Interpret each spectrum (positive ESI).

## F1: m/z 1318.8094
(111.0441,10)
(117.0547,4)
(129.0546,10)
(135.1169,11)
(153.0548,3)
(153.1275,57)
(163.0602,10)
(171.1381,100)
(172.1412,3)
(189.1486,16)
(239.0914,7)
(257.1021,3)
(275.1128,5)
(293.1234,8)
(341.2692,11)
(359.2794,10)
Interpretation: Ion formula probably C64H120NO26+. (p = 0.58). Observed at 7.4 min.
Peak assignments: 111.0441 C6H7O2+; 129.0546 C6H9O3+; 135.1169 C10H15+; 153.1275 C10H17O+; 163.0602 C6H11O5+; 171.1381 C10H19O2+; 189.1486 C10H21O3+; 239.0914 C12H15O5+; 275.1128 C12H19O7+; 293.1234 C12H21O8+; 341.2692 C20H37O4+; 359.2794 C20H39O5+

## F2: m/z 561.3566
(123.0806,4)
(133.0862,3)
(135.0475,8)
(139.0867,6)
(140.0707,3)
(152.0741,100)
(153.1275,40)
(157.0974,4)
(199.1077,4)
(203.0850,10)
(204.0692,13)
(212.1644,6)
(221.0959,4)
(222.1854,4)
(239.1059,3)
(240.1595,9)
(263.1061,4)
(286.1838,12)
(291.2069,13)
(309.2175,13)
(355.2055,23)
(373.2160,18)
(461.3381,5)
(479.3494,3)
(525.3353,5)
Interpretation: Ion C28H53N2O7S+, likely [M+H]+ of C28H52N2O7S; structure open. (p = 0.77). Observed at 7.4 min.
Peak assignments: 135.0475 C5H11O2S+; 139.0867 C7H11N2O+; 152.0741 C5H14NO2S+; 153.1275 C10H17O+; 157.0974 C7H13N2O2+; 199.1077 C9H15N2O3+; 204.0692 C8H14NO3S+; 212.1644 C12H22NO2+; 240.1595 C13H22NO3+; 286.1838 C15H28NO2S+; 291.2069 C17H27N2O2+; 309.2175 C17H29N2O3+; 355.2055 C18H31N2O3S+; 373.2160 C18H33N2O4S+; 461.3381 C27H45N2O4+; 525.3353 C28H49N2O5S+ (loss of 2 H2O)

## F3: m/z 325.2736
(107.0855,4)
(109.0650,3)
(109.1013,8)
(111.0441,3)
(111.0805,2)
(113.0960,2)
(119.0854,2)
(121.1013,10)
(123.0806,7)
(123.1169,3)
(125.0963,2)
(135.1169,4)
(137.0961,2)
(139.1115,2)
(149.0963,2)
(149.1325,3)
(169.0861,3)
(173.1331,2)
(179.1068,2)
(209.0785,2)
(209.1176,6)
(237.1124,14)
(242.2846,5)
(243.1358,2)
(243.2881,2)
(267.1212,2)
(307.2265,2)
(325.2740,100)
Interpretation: Ion formula probably C20H37O3+. (p = 0.69). Observed at 7.2 min.
Peak assignments: 107.0855 C8H11+; 109.0650 C7H9O+; 109.1013 C8H13+; 111.0441 C6H7O2+; 111.0805 C7H11O+; 113.0960 C7H13O+; 119.0854 C9H11+; 121.1013 C9H13+; 123.0806 C8H11O+; 123.1169 C9H15+; 125.0963 C8H13O+; 135.1169 C10H15+; 137.0961 C9H13O+; 139.1115 C9H15O+; 149.0963 C10H13O+; 149.1325 C11H17+; 169.0861 C9H13O3+; 173.1331 C13H17+; 325.2740 C20H37O3+ (precursor)

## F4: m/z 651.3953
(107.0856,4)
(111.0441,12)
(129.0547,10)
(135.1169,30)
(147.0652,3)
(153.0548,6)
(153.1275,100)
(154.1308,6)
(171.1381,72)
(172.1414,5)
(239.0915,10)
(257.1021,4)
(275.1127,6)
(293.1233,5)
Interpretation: Tentatively Rha-Rha-C10-C10, CCCCCCCC(CC(=O)O)OC(=O)CC(CCCCCCC)OC1OC(C)C(O)C(O)C1OC1OC(C)C(O)C(O)C1O or a related isomer (C32H58O13, [M+H]+). (p = 0.62). Observed at 7.4 min.
Peak assignments: 107.0856 C8H11+; 111.0441 C6H7O2+; 129.0547 C6H9O3+; 135.1169 C10H15+; 153.0548 C8H9O3+; 153.1275 C10H17O+; 171.1381 C10H19O2+; 239.0915 C12H15O5+; 275.1127 C12H19O7+; 293.1233 C12H21O8+
Ranked candidates for C32H58O13 [M+H]+: Rha-Rha-C10-C10, CCCCCCCC(CC(=O)O)OC(=O)CC(CCCCCCC)OC1OC(C)C(O)C(O)C1OC1OC(C)C(O)C(O)C1O, p=62%; CCCCCCCC(CC(=O)O)OC(=O)CC(CCCCCCC)OC1OC(C)C(O)C(OC2OC(C)C(O)C(O)C2O)C1O, p=12%; not listed, p=26%

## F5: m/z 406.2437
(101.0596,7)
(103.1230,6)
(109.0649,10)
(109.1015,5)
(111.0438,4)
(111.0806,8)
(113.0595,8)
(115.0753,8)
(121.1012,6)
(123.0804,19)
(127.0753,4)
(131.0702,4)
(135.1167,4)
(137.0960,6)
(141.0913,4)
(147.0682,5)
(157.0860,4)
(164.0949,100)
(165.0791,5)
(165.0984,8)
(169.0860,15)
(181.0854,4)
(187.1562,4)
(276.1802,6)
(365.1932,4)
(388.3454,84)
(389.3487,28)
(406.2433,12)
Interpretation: Ion formula probably C19H36NO8+. A better scan would help confirm this. Much of the strong signal is not assigned to this ion. Observed at 7.1 min.

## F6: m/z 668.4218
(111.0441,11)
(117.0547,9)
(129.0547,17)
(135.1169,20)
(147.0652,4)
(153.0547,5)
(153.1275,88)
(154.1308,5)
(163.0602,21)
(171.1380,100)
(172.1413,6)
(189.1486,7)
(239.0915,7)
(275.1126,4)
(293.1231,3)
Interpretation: Tentatively Rha-Rha-C10-C10, CCCCCCCC(CC(=O)O)OC(=O)CC(CCCCCCC)OC1OC(C)C(O)C(O)C1OC1OC(C)C(O)C(O)C1O or a related isomer (C32H58O13, [M+NH4]+). (p = 0.52). Observed at 7.4 min.
Peak assignments: 111.0441 C6H7O2+; 117.0547 C5H9O3+; 129.0547 C6H9O3+; 135.1169 C10H15+; 147.0652 C6H11O4+; 153.0547 C8H9O3+; 153.1275 C10H17O+; 163.0602 C6H11O5+; 171.1380 C10H19O2+; 189.1486 C10H21O3+; 239.0915 C12H15O5+; 275.1126 C12H19O7+
Ranked candidates for C32H58O13 [M+NH4]+: Rha-Rha-C10-C10, CCCCCCCC(CC(=O)O)OC(=O)CC(CCCCCCC)OC1OC(C)C(O)C(O)C1OC1OC(C)C(O)C(O)C1O, p=35%; CCCCCCCC(CC(=O)O)OC(=O)CC(CCCCCCC)OC1OC(C)C(O)C(OC2OC(C)C(O)C(O)C2O)C1O, p=9%; not listed, p=56%

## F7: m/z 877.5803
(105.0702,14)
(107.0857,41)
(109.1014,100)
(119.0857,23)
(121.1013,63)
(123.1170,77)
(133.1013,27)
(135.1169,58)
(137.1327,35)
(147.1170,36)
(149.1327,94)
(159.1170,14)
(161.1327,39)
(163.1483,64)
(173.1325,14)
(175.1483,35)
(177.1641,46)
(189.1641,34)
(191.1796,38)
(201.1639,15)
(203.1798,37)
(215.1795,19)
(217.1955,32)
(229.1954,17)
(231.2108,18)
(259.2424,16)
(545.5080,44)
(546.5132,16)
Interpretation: Low-mass fragments fit 173.1325 C13H17+, 163.1483 C12H19+, 161.1327 C12H17+, 159.1170 C12H15+, 149.1327 C11H17+, 147.1170 C11H15+, 137.1327 C10H17+, 135.1169 C10H15+, 133.1013 C10H13+, 123.1170 C9H15+, 121.1013 C9H13+, 119.0857 C9H11+, 109.1014 C8H13+, 107.0857 C8H11+, 105.0702 C8H9+. No confident formula. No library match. Observed at 6.9 min.

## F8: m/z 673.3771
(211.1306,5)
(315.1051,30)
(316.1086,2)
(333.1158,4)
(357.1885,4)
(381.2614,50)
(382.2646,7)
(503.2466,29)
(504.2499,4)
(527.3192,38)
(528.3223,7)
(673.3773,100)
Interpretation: Tentatively Rha-Rha-C10-C10, CCCCCCCC(CC(=O)O)OC(=O)CC(CCCCCCC)OC1OC(C)C(O)C(O)C1OC1OC(C)C(O)C(O)C1O or a related isomer (C32H58O13, [M+Na]+). (p = 0.67). Observed at 7.4 min.
Peak assignments: 211.1306 C10H20NaO3+; 315.1051 C12H20NaO8+; 333.1158 C12H22NaO9+; 357.1885 C16H30NaO7+; 381.2614 C20H38NaO5+; 503.2466 C22H40NaO11+; 527.3192 C26H48NaO9+; 673.3773 C32H58NaO13+ (precursor)
Ranked candidates for C32H58O13 [M+Na]+: Rha-Rha-C10-C10, CCCCCCCC(CC(=O)O)OC(=O)CC(CCCCCCC)OC1OC(C)C(O)C(O)C1OC1OC(C)C(O)C(O)C1O, p=67%; CCCCCCCC(CC(=O)O)OC(=O)CC(CCCCCCC)OC1OC(C)C(O)C(OC2OC(C)C(O)C(O)C2O)C1O, p=6%; CCCCCCCC(CC(=O)O)OC(=O)CC(CCCCCCC)OC1(OC2OC(C)C(O)C(O)C2O)COC(C)C(O)C1O, p=5%; CCCCCC(C)C(CC(=O)O)OC(=O)CC(OC1OC(C)C(O)C(O)C1OC1OC(C)C(O)C(O)C1O)C(C)CCCCC, p=4%; not listed, p=18%

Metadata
Organism: Variovorax sp. YR266
Instrument: Q Exactive
Preparation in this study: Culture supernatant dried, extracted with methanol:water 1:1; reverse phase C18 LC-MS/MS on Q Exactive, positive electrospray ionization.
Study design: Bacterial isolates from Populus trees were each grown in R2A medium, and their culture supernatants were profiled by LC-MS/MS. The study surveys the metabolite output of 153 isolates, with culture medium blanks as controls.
Strain: Variovorax sp. YR266
Extract: methanol-water (1:1)
Method: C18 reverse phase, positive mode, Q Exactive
Material: culture supernatant
Medium: R2A
Project: Populus trees 153 microbial isolates
Keywords: Populus tree, Plant-microbiome
